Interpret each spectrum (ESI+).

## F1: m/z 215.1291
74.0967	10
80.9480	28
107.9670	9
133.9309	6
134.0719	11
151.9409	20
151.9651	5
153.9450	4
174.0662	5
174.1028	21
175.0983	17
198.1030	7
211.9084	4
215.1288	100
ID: Composition C12H15N4+; not identified further. This scan alone may not settle the call. RT = 409 s

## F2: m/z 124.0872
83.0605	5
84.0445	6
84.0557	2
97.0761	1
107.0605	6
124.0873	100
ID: Assigned ions: 107.0605 C6H7N2+, 97.0761 C5H9N2+, 84.0557 C3H6N3+, 83.0605 C4H7N2+. Composition C6H10N3+; not identified further. RT = 409 s

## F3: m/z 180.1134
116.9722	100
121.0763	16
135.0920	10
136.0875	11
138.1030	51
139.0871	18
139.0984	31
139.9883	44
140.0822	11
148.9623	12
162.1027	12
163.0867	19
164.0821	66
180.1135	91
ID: Best ion formula, uncertain: C9H14N3O+. This scan alone may not settle the call. RT = 410 s

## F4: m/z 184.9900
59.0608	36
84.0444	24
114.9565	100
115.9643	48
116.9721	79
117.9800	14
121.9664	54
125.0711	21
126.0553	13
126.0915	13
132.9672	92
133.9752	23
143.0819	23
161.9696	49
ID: Reads as inorganic or metal-containing ion. This scan alone may not settle the call. RT = 411 s

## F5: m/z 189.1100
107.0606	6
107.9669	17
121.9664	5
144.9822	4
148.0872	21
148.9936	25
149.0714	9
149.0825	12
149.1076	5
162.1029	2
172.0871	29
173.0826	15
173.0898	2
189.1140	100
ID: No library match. No confident formula. Small ions: 107.0606 C6H7N2+. RT = 411 s

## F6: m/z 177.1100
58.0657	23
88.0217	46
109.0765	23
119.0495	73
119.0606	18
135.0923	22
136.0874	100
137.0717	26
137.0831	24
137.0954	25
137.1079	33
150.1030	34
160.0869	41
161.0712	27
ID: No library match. No confident formula. Small ions: 109.0765 C6H9N2+, 58.0657 C3H8N+. RT = 415 s

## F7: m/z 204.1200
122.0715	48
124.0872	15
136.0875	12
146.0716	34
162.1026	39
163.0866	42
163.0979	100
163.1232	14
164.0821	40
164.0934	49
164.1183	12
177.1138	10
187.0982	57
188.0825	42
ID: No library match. No confident formula. RT = 416 s

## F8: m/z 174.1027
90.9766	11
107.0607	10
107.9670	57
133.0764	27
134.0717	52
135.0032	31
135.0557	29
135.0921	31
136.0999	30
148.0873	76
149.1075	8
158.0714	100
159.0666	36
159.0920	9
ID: Best ion formula, uncertain: C10H12N3+. This scan alone may not settle the call. RT = 416 s

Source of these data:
Organism: Mus musculus
MS platform: Q Exactive
Material: blood plasma
Time: 10 weeks
Study: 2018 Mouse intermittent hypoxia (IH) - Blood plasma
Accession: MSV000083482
